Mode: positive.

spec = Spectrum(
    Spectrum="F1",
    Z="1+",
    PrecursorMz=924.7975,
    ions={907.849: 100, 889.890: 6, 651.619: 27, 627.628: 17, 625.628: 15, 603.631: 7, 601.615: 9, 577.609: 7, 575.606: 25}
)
Ion formula probably C59H106NO6+. Some main peaks are unassigned, so the spectrum may be mixed. RT 1653 s.

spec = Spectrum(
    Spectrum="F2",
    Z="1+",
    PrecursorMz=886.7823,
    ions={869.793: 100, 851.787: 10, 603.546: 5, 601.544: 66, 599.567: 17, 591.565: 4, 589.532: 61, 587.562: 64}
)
Ion formula probably C56H104NO6+. A better scan would help confirm this. RT 1654 s.

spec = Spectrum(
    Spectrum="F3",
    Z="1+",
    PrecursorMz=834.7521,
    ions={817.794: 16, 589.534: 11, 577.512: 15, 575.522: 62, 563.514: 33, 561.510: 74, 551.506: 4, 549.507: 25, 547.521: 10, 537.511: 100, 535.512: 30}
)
Composition C52H100NO6+; not identified further. Likely class: Glycerolipids. A better scan would help confirm this. RT 1655 s.
Peak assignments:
- 561.510: C36H67NO3+•
- 575.522: C34H71O6+

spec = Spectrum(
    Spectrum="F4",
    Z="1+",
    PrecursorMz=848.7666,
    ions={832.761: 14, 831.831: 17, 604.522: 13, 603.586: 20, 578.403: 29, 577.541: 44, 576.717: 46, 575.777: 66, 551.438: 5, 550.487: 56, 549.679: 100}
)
Composition C53H102NO6+; not identified further. A better scan would help confirm this. RT 1660 s.

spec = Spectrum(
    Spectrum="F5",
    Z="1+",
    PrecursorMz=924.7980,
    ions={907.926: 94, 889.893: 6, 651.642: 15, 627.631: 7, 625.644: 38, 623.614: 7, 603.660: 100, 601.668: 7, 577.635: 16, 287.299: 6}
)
Ion formula probably C59H106NO6+. RT 1662 s.

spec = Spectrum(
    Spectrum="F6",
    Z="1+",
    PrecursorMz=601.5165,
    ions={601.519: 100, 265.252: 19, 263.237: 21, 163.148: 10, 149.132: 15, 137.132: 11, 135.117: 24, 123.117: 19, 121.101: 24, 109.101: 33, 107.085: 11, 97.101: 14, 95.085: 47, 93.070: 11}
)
Ion formula probably C39H69O4+. RT 1666 s.
Peak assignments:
- 93.070: C7H9+
- 95.085: C7H11+
- 97.101: C7H13+
- 107.085: C8H11+
- 109.101: C8H13+
- 121.101: C9H13+
- 123.117: C9H15+
- 135.117: C10H15+
- 137.132: C10H17+
- 149.132: C11H17+
- 163.148: C12H19+
- 263.237: C18H31O+
- 265.252: C18H33O+
- 601.519: C39H69O4+ (precursor)

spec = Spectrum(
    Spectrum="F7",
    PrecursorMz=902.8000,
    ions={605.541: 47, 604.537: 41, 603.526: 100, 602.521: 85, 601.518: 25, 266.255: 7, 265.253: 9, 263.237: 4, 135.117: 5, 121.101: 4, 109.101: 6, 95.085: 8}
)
By mass alone: 109.101 C8H13+, 95.085 C7H11+. Formula: undetermined. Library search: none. RT 1666 s.

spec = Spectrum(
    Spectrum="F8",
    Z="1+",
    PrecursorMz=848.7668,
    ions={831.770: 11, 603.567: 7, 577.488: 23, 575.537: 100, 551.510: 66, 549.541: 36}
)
Composition C53H102NO6+; not identified further. A better scan would help confirm this. RT 1670 s.

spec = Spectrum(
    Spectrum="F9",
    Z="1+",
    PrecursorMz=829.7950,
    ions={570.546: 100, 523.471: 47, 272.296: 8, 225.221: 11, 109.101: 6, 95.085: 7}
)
By mass alone: 109.101 C8H13+, 95.085 C7H11+. Formula: undetermined. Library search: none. RT 1670 s.

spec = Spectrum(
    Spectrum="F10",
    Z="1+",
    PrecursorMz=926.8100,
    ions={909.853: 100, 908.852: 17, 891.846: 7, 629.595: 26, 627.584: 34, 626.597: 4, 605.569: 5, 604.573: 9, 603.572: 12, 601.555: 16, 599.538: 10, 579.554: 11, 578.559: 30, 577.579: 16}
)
Ion formula probably C59H108NO6+. A better scan would help confirm this. RT 1670 s.

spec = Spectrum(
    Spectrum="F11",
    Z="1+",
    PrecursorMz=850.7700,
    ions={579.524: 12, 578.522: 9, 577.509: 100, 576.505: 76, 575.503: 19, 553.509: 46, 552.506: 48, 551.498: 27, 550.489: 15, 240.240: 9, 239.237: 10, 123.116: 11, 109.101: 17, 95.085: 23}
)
By mass alone: 123.116 C9H15+, 109.101 C8H13+, 95.085 C7H11+. Formula: undetermined. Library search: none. RT 1671 s.

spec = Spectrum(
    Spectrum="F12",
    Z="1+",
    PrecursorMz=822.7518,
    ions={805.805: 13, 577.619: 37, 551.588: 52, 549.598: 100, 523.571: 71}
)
Ion formula probably C51H100NO6+. A better scan would help confirm this. RT 1672 s.

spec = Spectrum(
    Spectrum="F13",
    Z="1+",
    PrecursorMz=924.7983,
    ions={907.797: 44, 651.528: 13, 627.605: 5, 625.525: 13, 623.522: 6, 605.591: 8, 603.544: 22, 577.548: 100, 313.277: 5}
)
Composition C59H106NO6+; not identified further. RT 1672 s.

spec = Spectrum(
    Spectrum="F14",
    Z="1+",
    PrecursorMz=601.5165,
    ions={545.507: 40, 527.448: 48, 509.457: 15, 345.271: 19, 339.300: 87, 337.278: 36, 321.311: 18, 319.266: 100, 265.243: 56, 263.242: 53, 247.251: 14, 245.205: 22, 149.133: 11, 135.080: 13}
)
Ion formula probably C39H69O4+. RT 1676 s.

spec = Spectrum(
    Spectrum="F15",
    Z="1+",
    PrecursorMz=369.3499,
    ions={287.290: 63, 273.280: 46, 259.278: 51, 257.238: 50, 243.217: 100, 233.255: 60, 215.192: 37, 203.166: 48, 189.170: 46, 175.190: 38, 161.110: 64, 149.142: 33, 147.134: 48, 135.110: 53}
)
Ion formula probably C27H45+. A better scan would help confirm this. Some main peaks are unassigned, so the spectrum may be mixed. RT 1678 s.

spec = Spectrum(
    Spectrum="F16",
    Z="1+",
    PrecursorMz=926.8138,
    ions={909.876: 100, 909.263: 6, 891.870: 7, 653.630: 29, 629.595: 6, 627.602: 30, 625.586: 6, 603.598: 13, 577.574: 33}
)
Ion formula probably C59H108NO6+. RT 1680 s.

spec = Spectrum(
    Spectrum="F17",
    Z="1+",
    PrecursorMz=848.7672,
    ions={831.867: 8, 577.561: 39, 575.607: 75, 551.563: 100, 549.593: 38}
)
Ion formula probably C53H102NO6+. RT 1681 s.

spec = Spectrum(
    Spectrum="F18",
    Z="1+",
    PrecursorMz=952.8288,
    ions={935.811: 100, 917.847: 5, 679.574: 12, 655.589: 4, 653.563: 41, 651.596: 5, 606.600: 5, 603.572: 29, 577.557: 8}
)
Ion formula probably C61H110NO6+. A better scan would help confirm this. RT 1683 s.

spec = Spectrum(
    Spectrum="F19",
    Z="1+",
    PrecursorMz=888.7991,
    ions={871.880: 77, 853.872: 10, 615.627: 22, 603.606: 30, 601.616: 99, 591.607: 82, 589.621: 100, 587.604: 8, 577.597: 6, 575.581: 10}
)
Ion formula probably C56H106NO6+. A better scan would help confirm this. RT 1686 s.
Peak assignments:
- 591.607: C40H79O2+
- 603.606: C41H79O2+

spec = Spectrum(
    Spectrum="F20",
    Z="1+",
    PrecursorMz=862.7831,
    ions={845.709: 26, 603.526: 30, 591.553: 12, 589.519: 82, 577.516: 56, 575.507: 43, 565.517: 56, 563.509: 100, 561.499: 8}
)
Composition C54H104NO6+; not identified further. RT 1687 s.

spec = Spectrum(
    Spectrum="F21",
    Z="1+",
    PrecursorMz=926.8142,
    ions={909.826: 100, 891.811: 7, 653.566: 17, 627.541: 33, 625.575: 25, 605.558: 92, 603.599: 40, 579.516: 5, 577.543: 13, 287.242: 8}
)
Ion formula probably C59H108NO6+. RT 1688 s.

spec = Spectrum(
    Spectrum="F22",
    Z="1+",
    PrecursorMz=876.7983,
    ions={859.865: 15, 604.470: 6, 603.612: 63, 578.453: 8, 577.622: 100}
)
Composition C55H106NO6+; not identified further. A better scan would help confirm this. RT 1690 s.

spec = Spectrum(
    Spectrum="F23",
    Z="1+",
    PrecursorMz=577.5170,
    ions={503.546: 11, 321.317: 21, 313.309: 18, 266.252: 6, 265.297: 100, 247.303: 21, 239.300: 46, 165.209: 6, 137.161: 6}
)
Composition C37H69O4+; not identified further. A better scan would help confirm this. RT 1693 s.

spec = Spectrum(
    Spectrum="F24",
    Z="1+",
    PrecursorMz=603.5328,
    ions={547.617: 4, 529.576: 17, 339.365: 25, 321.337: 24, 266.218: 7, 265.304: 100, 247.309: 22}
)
Composition C39H71O4+; not identified further. A better scan would help confirm this. RT 1693 s.

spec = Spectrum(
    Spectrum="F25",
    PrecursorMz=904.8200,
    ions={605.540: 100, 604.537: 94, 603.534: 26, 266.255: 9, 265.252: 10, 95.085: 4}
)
Composition C57H108NO6+; not identified further. The selected precursor is its M+2 isotope peak. RT 1695 s.

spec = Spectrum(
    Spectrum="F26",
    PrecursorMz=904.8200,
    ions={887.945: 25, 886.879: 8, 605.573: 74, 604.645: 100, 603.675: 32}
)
Composition C57H108NO6+; not identified further. The selected precursor is its M+2 isotope peak. RT 1695 s.

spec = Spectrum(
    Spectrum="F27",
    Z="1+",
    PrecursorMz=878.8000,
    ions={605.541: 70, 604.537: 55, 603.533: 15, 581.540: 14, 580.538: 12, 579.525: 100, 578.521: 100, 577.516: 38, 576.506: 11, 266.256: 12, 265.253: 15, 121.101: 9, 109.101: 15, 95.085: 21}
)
By mass alone: 121.101 C9H13+, 109.101 C8H13+, 95.085 C7H11+. Formula: undetermined. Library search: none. RT 1703 s.

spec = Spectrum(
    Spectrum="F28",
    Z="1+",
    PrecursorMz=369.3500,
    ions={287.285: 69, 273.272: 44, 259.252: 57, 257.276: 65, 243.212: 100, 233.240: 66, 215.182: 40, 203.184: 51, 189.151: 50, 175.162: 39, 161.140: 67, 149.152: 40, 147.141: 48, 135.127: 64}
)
Ion formula probably C27H45+. A better scan would help confirm this. Some main peaks are unassigned, so the spectrum may be mixed. RT 1704 s.

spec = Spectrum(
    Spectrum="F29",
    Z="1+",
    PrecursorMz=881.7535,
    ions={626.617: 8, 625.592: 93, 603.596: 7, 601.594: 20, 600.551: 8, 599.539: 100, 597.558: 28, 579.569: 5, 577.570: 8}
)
C55H102NaO6+; most likely C55H102O6 as [M+Na]+. No structure assigned. Likely class: Glycerolipids. A better scan would help confirm this. RT 1705 s.
Peak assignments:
- 577.570: C42H73+
- 579.569: C38H75O3+
- 599.539: C40H71O3+
- 625.592: C43H77O2+

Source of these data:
Mass spectrometer: LTQ Velos ETD
Run type: pooled QC
Method: LC-MS/MS lipidomics positive mode
Data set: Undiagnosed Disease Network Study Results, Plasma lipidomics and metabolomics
